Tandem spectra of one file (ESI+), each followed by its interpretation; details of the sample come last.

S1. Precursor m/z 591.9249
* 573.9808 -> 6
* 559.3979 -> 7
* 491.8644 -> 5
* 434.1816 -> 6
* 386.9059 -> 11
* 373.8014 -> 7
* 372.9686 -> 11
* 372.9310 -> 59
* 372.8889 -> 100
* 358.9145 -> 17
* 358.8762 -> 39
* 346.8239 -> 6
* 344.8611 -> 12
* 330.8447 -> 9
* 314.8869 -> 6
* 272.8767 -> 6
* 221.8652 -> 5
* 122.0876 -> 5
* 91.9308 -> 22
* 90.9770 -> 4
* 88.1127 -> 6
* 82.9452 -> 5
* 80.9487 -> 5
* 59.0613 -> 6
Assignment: Likely inorganic or metal-containing ion. Confidence 0.80. tR 18.9 min.

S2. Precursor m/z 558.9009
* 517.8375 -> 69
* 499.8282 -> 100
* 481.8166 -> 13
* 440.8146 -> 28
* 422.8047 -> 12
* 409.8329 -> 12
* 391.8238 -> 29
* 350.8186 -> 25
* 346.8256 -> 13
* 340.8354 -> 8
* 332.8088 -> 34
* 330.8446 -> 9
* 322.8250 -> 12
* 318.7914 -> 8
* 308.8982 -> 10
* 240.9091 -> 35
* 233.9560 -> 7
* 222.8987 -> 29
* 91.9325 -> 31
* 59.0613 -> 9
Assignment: Losses from the precursor: C3H9N to 499.8282. Small ions: 59.0613 C2H7N2+. tR 18.8 min.

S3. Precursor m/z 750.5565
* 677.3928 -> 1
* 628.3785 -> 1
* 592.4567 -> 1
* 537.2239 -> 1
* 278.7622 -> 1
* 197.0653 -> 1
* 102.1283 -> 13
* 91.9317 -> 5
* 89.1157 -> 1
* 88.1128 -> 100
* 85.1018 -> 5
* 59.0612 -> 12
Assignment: Small ions: 102.1283 C6H16N+, 88.1128 C5H14N+, 59.0612 C2H7N2+. tR 17.0 min.

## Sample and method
Organism or sample type: Homo sapiens
MS platform: Q-Exactive
Preparation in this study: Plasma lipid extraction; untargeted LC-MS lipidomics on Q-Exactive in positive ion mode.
Clinical group: early-stage lung cancer
Material: plasma
Method: positive mode LC-MS, Q-Exactive
Data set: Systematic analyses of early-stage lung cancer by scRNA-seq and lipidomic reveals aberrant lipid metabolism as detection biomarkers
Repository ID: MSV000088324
